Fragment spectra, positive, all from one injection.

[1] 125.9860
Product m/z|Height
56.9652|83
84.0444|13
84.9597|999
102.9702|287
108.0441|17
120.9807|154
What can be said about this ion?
Likely calcium adduct ion: CaC3H4NO2+. Retention 2.6 min.

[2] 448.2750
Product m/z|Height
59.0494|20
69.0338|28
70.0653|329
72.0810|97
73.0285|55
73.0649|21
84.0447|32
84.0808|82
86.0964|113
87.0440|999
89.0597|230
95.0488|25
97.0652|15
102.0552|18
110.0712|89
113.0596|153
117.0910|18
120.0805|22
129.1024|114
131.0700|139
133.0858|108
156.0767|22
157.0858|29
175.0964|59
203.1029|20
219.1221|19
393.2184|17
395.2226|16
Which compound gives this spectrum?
Tentative composition C18H42NO11+. Retention 2.5 min.
Annotated peaks: 73.0285 C3H5O2+ | 87.0440 C4H7O2+ | 89.0597 C4H9O2+ | 113.0596 C6H9O2+ | 131.0700 C6H11O3+ | 133.0858 C6H13O3+ | 175.0964 C8H15O4+

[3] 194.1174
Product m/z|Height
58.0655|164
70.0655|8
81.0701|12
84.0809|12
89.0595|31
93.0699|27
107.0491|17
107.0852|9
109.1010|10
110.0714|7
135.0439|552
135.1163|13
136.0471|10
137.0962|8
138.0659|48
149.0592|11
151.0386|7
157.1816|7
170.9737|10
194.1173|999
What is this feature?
[M]+ of C11H16NO2; best candidate, uncertain: (4-carboxyphenyl)methyl-trimethylazanium, C[N+](C)(C)Cc1ccc(C(=O)O)cc1. Retention 2.6 min.
Possible structures for C11H16NO2 [M]+ (probability): (4-carboxyphenyl)methyl-trimethylazanium, C[N+](C)(C)Cc1ccc(C(=O)O)cc1 0.56 | (3-carboxyphenyl)methyl-trimethylazanium, C[N+](C)(C)Cc1cccc(C(=O)O)c1 0.06 | none of these 0.38
Annotated peaks: 58.0655 C3H8N+ (C8H8O2 lost) | 93.0699 C7H9+ (C4H7NO2 lost) | 135.0439 C8H7O2+ (C3H9N lost) | 194.1173 C11H16NO2+ precursor

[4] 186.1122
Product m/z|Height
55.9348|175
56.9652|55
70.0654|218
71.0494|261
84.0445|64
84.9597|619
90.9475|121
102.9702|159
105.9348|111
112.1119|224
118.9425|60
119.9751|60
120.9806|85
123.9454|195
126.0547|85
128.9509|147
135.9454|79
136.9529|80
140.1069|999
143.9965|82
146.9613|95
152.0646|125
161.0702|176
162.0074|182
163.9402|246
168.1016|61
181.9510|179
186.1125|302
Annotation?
The ion is C9H16NO3+. This scan alone may not settle the call. Much of the strong signal is not assigned to this ion. Retention 2.4 min.

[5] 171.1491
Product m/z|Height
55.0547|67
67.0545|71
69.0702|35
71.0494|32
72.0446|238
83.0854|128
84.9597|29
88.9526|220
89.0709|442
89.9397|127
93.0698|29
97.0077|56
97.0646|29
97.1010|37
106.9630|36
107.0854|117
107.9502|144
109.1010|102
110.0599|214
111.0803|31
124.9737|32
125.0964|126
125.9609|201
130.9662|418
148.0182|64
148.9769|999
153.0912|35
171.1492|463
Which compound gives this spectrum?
Tentative composition C9H19N2O+. Much of the strong signal is not assigned to this ion. Retention 2.5 min.

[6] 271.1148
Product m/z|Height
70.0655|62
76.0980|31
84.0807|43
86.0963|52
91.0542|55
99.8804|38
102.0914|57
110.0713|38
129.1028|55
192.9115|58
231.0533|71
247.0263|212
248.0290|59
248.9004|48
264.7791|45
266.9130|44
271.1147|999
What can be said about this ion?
Fragments with one fitting formula: 102.0914 C5H12NO+, 91.0542 C7H7+, 86.0963 C5H12N+, 84.0807 C5H10N+, 70.0655 C4H8N+. Retention 2.6 min.

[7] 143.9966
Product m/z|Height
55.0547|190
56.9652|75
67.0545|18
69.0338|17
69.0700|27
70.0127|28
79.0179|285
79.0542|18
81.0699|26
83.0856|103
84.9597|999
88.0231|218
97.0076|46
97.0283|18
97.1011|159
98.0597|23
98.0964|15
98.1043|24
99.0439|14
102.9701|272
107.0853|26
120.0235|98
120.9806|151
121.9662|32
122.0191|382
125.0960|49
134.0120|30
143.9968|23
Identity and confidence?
Likely inorganic or metal-containing ion. This scan alone may not settle the call. Retention 2.7 min.

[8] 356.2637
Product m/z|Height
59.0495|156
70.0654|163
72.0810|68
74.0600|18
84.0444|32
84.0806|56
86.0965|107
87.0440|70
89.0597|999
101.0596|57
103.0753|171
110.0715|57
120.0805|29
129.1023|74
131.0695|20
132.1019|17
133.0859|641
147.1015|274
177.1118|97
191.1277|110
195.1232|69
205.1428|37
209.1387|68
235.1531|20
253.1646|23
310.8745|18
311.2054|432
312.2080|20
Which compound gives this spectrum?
Tentative composition C16H38NO7+. Class: Organooxygen compounds. Retention 2.6 min.
Annotated peaks: 59.0495 C3H7O+ | 87.0440 C4H7O2+ | 89.0597 C4H9O2+ | 101.0596 C5H9O2+ | 103.0753 C5H11O2+ | 133.0859 C6H13O3+ | 147.1015 C7H15O3+ | 177.1118 C8H17O4+ (C8H21NO3 lost) | 191.1277 C9H19O4+ (C7H19NO3 lost) | 195.1232 C8H19O5+ (C8H19NO2 lost) | 209.1387 C9H21O5+ (C7H17NO2 lost) | 311.2054 C14H31O7+ (C2H7N lost)

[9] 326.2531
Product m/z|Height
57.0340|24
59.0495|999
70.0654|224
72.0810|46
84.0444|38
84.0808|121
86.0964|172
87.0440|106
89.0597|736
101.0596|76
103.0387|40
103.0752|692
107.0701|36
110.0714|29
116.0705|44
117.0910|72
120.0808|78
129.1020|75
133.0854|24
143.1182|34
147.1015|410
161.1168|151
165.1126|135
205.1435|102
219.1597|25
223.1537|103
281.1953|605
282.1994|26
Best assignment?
Tentative composition C15H36NO6+. Retention 2.7 min.
Annotated peaks: 59.0495 C3H7O+ | 87.0440 C4H7O2+ | 89.0597 C4H9O2+ | 101.0596 C5H9O2+ | 103.0387 C4H7O3+ | 103.0752 C5H11O2+ | 117.0910 C6H13O2+ | 147.1015 C7H15O3+ (C8H21NO3 lost) | 161.1168 C8H17O3+ (C7H19NO3 lost) | 165.1126 C7H17O4+ (C8H19NO2 lost) | 223.1537 C10H23O5+ (C5H13NO lost) | 281.1953 C13H29O6+ (C2H7N lost)

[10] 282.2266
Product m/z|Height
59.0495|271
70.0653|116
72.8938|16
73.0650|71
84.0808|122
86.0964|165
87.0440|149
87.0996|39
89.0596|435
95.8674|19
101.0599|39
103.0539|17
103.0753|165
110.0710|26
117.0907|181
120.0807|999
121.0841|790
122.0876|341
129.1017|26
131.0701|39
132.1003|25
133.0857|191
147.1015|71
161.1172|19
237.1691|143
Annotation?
Tentative composition C13H32NO5+. This scan alone may not settle the call. Retention 2.6 min.
Annotated peaks: 59.0495 C3H7O+ | 73.0650 C4H9O+ | 87.0440 C4H7O2+ (C9H25NO3 lost) | 89.0596 C4H9O2+ (C9H23NO3 lost) | 103.0753 C5H11O2+ (C8H21NO3 lost) | 117.0907 C6H13O2+ (C7H19NO3 lost) | 133.0857 C6H13O3+ (C7H19NO2 lost) | 147.1015 C7H15O3+ (C6H17NO2 lost) | 237.1691 C11H25O5+ (C2H7N lost)

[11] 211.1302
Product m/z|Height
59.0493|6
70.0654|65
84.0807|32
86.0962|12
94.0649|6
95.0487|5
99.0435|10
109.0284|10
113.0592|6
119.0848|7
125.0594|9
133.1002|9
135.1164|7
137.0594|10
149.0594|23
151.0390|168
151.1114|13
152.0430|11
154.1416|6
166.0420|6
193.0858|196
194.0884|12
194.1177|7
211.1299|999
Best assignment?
Fragments with one fitting formula: 86.0962 C5H12N+. Retention 2.7 min.

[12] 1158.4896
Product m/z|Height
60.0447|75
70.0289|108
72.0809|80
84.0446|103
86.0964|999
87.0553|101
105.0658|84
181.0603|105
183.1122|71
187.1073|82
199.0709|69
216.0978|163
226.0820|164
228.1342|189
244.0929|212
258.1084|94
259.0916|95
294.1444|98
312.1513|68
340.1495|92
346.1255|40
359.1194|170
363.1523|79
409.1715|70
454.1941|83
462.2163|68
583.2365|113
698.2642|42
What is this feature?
Fragments with one fitting formula: 105.0658 C3H9N2O2+, 87.0553 C3H7N2O+, 86.0964 C5H12N+, 84.0446 C4H6NO+, 72.0809 C4H10N+, 70.0289 C3H4NO+, 60.0447 C2H6NO+. Retention 2.6 min.

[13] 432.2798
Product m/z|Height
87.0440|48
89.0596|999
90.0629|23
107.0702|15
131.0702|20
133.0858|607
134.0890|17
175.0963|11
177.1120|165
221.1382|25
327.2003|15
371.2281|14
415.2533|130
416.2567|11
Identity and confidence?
[M+NH4]+ of C18H38O10, probably Nonaethylene glycol, OCCOCCOCCOCCOCCOCCOCCOCCOCCO. Class: Organooxygen compounds. Retention 2.6 min.
Possible structures for C18H38O10 [M+NH4]+ (probability): Nonaethylene glycol, OCCOCCOCCOCCOCCOCCOCCOCCOCCO 0.88 | none of these 0.12
Annotated peaks: 87.0440 C4H7O2+ | 89.0596 C4H9O2+ from *CCOCCO | 133.0858 C6H13O3+ from *CCOCCOCCO | 177.1120 C8H17O4+ from *CCOCCOCCOCCO | 415.2533 C18H39O10+ (NH3 lost)

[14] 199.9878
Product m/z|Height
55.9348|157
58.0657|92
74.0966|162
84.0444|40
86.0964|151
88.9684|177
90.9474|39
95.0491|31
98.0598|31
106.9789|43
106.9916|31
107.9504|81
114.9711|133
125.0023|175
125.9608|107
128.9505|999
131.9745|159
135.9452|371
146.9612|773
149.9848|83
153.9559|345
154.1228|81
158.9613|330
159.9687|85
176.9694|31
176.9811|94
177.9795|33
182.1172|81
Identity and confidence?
Likely inorganic or metal-containing ion. Retention 2.5 min.

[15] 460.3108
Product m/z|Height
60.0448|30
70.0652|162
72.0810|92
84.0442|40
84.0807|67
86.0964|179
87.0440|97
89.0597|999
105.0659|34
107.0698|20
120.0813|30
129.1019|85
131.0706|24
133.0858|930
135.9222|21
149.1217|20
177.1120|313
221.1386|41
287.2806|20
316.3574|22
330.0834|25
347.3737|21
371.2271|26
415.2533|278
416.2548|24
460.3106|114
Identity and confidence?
[M+NH4]+ of C20H42O10; best candidate, uncertain: PEG-10EO, CCOCCOCCOCCOCCOCCOCCOCCOCCOCCO. Class: Organooxygen compounds. Retention 2.6 min.
Possible structures for C20H42O10 [M+NH4]+ (probability): PEG-10EO, CCOCCOCCOCCOCCOCCOCCOCCOCCOCCO 0.52 | none of these 0.48
Annotated peaks: 87.0440 C4H7O2+ | 89.0597 C4H9O2+ | 133.0858 C6H13O3+ | 177.1120 C8H17O4+ | 221.1386 C10H21O5+ | 415.2533 C18H39O10+ (C2H7N lost) | 460.3106 C20H46NO10+ precursor

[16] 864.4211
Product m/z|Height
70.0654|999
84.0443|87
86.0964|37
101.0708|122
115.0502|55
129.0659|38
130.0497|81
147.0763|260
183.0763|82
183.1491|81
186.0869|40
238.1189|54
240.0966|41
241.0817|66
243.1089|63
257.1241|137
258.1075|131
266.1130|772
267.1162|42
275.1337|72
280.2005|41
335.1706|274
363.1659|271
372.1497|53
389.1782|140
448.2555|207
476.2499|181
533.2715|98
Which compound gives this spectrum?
Tentative composition C37H58N11O13+. Retention 2.5 min.
Annotated peaks: 70.0654 C4H8N+ | 84.0443 C4H6NO+ | 101.0708 C4H9N2O+ | 115.0502 C4H7N2O2+ | 130.0497 C5H8NO3+ | 147.0763 C5H11N2O3+ | 183.0763 C8H11N2O3+ | 183.1491 C10H19N2O+ | 186.0869 C7H12N3O3+ | 238.1189 C11H16N3O3+ | 241.0817 C10H13N2O5+ | 258.1075 C10H16N3O5+ | 266.1130 C12H16N3O4+

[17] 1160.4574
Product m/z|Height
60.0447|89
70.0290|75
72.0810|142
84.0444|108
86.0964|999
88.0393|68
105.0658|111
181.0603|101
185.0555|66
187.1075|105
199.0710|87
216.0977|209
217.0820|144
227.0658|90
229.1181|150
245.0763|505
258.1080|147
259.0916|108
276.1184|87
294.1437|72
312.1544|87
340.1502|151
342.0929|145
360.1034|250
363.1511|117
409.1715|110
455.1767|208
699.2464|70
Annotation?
Fragments with one fitting formula: 105.0658 C3H9N2O2+, 88.0393 C3H6NO2+, 86.0964 C5H12N+, 84.0444 C4H6NO+, 72.0810 C4H10N+, 70.0290 C3H4NO+, 60.0447 C2H6NO+. Retention 2.7 min.

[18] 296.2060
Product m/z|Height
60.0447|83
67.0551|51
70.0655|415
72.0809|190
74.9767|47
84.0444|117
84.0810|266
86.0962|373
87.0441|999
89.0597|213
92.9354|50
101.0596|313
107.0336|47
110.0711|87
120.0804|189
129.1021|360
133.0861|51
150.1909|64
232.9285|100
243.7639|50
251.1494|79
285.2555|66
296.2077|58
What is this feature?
Tentative composition C13H30NO6+. This scan alone may not settle the call. Retention 2.5 min.
Annotated peaks: 67.0551 C5H7+ | 87.0441 C4H7O2+ | 89.0597 C4H9O2+ | 101.0596 C5H9O2+ (C8H21NO4 lost) | 107.0336 C3H7O4+ (C10H23NO2 lost) | 133.0861 C6H13O3+ (C7H17NO3 lost) | 251.1494 C11H23O6+ (C2H7N lost) | 296.2077 C13H30NO6+ precursor

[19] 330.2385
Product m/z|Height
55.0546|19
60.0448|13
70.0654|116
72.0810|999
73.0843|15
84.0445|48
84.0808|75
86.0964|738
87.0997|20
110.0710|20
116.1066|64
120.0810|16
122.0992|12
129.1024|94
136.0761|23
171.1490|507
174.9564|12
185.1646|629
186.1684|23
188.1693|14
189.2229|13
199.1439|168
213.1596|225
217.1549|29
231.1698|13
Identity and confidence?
[M+H]+ of C16H31N3O4; a weak lead is Val-Val-Ile, CCC(C)C(NC(=O)C(NC(=O)C(N)C(C)C)C(C)C)C(=O)O or something close to it. Class: Polypeptides. Retention 2.5 min.
Possible structures for C16H31N3O4 [M+H]+ (probability): Val-Val-Ile, CCC(C)C(NC(=O)C(NC(=O)C(N)C(C)C)C(C)C)C(=O)O 0.21 | Val-Ile-Val, CCC(C)C(NC(=O)C(N)C(C)C)C(=O)NC(C(=O)O)C(C)C 0.13 | none of these 0.66
Annotated peaks: 70.0654 C4H8N+ | 72.0810 C4H10N+ | 84.0445 C4H6NO+ | 84.0808 C5H10N+ | 86.0964 C5H12N+ | 116.1066 C6H14NO+ | 129.1024 C6H13N2O+ | 171.1490 C9H19N2O+ (C7H13NO3 lost) | 185.1646 C10H21N2O+ (C6H11NO3 lost) | 199.1439 C10H19N2O2+ (C6H13NO2 lost) | 213.1596 C11H21N2O2+ (C5H11NO2 lost)

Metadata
Species: Homo sapiens
MS platform: Q Exactive
Preparation in this study: C18 reversed-phase UHPLC, positive mode, Thermo Q-Exactive; 5 µL injection.
Sample metadata: time: waking; method: C18 reversed-phase, positive mode, Q Exactive
Dataset: SEED - - part 1 Jan 2018
